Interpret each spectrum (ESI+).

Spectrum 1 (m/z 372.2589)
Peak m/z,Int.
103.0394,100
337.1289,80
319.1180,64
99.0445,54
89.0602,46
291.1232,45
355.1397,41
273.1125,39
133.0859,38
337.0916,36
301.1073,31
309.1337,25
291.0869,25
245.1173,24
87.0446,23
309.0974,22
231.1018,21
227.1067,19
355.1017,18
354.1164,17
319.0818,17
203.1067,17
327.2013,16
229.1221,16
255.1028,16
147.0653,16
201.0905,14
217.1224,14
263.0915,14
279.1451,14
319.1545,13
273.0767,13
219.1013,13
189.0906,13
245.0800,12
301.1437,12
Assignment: Neutral losses: C2H7N to 327.2013. C16H38NO8+; most likely C16H34O8 as [M+NH4]+. No structure assigned. Much of the strong signal is not assigned to this ion. Eluted at 199 s.

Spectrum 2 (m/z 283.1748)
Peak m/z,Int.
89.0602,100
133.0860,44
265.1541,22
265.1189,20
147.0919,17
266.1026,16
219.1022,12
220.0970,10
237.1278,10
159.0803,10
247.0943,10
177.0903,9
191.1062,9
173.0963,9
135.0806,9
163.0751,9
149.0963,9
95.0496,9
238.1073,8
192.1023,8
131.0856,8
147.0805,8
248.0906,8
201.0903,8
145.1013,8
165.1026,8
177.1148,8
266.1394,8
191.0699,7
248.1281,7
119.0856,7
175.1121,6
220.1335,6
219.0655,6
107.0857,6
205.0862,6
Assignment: Fragments with one fitting formula: 147.0919 C9H11N2+, 133.0860 C6H13O3+, 89.0602 C4H9O2+. Candidate ion formulas, none certain: C12H27O7+ (score 0.35, explains 33%). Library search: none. Eluted at 177 s.

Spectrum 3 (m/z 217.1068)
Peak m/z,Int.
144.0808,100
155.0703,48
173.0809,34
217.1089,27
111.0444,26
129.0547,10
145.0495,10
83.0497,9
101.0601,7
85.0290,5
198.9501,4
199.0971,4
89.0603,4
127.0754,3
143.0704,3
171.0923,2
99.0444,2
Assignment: Ion formula probably C10H17O5+. Possibly formed in the source. Eluted at 197 s.

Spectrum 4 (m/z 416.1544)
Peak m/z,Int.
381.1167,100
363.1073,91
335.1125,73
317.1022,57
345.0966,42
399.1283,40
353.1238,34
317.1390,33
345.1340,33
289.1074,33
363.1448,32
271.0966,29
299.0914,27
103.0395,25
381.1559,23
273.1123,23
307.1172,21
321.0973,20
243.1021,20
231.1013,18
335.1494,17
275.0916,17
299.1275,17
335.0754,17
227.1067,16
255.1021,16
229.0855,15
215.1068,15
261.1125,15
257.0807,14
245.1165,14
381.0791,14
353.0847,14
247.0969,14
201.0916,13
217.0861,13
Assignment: Neutral losses: NH3 to 399.1283. Assigned ions: 399.1283 C18H23O10+, 363.1073 C18H19O8+, 353.1238 C17H21O8+, 345.0966 C18H17O7+, 335.1125 C17H19O7+, 317.1022 C17H17O6+. C18H26NO10+; most likely C18H22O10 as [M+NH4]+. No structure assigned. Eluted at 172 s.

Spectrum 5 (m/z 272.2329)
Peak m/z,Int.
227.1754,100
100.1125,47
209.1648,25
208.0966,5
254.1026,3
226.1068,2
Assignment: Neutral losses: C2H7N to 227.1754. Fragments with one fitting formula: 100.1125 C6H14N+. Candidate ion formulas, none certain: C14H30N3O2+ (score 0.46, explains 53%). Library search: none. Eluted at 176 s.

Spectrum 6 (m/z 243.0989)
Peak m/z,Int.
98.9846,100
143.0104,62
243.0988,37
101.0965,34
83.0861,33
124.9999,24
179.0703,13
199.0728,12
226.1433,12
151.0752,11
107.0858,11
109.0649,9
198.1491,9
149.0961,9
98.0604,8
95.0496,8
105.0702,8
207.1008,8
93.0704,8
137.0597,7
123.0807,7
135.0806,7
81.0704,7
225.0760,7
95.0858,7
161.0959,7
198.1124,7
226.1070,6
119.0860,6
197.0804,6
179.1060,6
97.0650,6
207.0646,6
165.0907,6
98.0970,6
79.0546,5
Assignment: Tentatively 2-butoxyethyl 2-hydroxyethyl hydrogen phosphate, CCCCOCCOP(=O)(O)OCCO (C8H19O6P, [M+H]+). Class: Organic phosphoric acids and derivatives. This scan alone may not settle the call. Eluted at 172 s.
Ranked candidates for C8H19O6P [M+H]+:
- 2-butoxyethyl 2-hydroxyethyl hydrogen phosphate, CCCCOCCOP(=O)(O)OCCO, p=0.58
- something else, p=0.42

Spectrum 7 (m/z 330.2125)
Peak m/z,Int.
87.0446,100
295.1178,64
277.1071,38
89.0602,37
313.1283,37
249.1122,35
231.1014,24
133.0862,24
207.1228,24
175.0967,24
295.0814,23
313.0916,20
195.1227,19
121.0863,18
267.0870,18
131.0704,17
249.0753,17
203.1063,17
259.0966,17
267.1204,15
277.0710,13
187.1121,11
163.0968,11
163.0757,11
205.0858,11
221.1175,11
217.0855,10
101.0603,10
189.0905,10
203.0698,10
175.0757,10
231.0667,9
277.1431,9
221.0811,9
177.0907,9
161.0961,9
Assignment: Ion formula probably C13H32NO8+. This ion alone may not settle the call. Eluted at 188 s.

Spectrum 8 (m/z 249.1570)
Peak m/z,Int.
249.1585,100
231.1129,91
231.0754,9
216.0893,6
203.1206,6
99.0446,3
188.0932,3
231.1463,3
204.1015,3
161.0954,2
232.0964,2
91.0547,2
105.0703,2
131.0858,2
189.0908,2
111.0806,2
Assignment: Ion formula probably C12H22N2NaO2+. This ion alone may not settle the call. Eluted at 177 s.

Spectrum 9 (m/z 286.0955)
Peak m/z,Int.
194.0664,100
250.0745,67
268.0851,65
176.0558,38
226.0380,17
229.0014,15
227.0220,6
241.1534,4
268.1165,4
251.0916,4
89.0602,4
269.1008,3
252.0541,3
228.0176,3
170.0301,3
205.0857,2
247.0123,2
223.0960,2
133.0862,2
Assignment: Neutral losses: H2O to 268.0851, 2 H2O to 250.0745. Candidate ion formulas, none certain: C9H20NO7S+ (score 0.75, explains 73%). Top candidate: [M+H]+ of C9H19NO7S. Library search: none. Eluted at 194 s.

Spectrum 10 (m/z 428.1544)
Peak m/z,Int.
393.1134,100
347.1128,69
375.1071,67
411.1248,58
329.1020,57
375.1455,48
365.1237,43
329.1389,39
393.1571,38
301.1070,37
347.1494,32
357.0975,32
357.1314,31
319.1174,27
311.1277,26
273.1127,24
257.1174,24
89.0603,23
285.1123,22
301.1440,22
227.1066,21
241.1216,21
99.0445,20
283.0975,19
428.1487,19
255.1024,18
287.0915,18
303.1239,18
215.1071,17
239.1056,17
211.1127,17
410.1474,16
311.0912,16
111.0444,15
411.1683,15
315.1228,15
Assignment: C19H26NO10+; most likely C19H22O10 as [M+NH4]+. No structure assigned. Eluted at 198 s.

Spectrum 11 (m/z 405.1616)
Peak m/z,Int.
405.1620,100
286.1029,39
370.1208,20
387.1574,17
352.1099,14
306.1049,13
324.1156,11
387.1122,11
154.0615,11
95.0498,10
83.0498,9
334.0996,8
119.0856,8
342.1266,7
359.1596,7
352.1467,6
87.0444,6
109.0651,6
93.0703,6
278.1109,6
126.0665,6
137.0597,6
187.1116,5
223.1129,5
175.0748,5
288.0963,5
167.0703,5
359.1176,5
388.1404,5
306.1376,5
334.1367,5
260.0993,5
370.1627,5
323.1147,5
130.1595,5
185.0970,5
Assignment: Fragments with one fitting formula: 154.0615 C6H8N3O2+, 119.0856 C9H11+, 87.0444 C4H7O2+. Formula: undetermined. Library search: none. Eluted at 182 s.

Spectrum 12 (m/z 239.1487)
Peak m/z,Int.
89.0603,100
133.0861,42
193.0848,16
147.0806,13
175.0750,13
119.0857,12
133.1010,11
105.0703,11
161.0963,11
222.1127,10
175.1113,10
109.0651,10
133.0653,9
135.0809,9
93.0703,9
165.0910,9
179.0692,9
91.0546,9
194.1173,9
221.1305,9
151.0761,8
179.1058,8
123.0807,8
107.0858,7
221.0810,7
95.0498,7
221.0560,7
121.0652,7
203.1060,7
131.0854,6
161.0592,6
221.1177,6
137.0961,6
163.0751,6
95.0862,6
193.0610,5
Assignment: C10H23O6+; most likely C10H22O6 as [M+H]+. No structure assigned. Eluted at 195 s.
Ranked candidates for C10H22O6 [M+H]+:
- pentaethylene glycol, OCCOCCOCCOCCOCCO, p=0.43
- something else, p=0.57

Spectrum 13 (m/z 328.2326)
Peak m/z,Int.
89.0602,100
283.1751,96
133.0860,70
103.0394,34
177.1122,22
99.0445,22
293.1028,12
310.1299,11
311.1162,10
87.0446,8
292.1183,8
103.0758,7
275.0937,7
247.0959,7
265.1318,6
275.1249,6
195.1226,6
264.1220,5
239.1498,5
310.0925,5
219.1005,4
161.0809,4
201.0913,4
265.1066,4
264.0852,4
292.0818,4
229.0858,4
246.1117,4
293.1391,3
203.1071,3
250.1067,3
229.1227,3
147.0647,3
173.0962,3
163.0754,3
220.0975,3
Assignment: Neutral losses: C2H7N to 283.1751. Fragment formulas: 283.1751 C12H27O7+, 133.0860 C6H13O3+, 103.0394 C4H7O3+, 89.0602 C4H9O2+. C14H34NO7+; most likely C14H30O7 as [M+NH4]+. No structure assigned. Class: Organooxygen compounds. Eluted at 171 s.
Ranked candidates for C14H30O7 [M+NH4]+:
- CCOCCOCCOCCOCCOCCOCCO, p=0.38
- CCC(O)COCCOCCOCCOCCOCCO, p=0.04
- something else, p=0.58

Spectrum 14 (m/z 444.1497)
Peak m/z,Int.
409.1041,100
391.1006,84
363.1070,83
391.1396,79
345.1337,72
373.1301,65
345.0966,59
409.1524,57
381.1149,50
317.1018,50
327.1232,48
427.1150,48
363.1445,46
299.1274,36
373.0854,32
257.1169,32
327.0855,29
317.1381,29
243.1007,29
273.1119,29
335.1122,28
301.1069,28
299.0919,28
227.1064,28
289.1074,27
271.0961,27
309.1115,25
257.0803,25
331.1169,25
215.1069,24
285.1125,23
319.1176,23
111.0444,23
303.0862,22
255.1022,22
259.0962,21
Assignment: C19H26NO11+; most likely C19H22O11 as [M+NH4]+. No structure assigned. Eluted at 183 s.

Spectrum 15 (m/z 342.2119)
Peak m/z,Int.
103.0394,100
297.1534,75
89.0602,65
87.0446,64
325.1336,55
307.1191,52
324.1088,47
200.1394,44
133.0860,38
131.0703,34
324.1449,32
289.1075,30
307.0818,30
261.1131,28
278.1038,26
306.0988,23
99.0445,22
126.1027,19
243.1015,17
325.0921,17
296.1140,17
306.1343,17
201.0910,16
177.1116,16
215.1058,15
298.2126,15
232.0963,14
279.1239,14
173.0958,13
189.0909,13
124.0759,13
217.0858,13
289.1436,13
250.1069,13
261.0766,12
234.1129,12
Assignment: Neutral losses: C2H7N to 297.1534. Ion formula C14H32NO8+; adduct and structure open. This scan alone may not settle the call. Eluted at 177 s.

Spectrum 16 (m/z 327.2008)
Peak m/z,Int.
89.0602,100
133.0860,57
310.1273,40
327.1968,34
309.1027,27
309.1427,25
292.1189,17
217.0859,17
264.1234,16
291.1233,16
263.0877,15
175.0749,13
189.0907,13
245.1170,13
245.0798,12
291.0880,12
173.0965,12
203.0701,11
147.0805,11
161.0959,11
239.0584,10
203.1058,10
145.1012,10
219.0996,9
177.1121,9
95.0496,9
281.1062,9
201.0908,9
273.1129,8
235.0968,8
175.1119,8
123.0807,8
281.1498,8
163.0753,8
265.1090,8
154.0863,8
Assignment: Tentatively heptaethylene glycol, OCCOCCOCCOCCOCCOCCOCCO or a related isomer (C14H30O8, [M+H]+). Eluted at 173 s.

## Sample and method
Source given for the study: environmental samples
Instrument: Q Exactive
Study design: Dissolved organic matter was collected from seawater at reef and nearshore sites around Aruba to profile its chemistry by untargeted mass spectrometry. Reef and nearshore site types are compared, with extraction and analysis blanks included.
Setting: reef
Extract: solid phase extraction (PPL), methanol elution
Method: C18 reverse phase, Q Exactive
Material: seawater dissolved organic matter
Depth (m): 10
Dataset: DOM samples from Aruba 2019
Repository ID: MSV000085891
